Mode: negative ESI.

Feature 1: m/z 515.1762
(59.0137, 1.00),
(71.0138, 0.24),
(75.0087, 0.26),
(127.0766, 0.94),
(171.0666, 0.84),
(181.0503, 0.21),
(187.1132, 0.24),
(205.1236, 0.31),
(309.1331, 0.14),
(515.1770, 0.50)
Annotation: Low-mass fragments fit 127.0766 C7H11O2-, 75.0087 C2H3O3-, 71.0138 C3H3O2-, 59.0137 C2H3O2-. Candidate ion formulas, none certain: C28H27N4O4S- 0.12. Energy setting: 27.5.

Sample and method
Study organism: Bletilla striata
Mass spectrometer: Q Exactive
Title: Reference metabolome of Bletilla striata, several tissues, redundant spectra removed
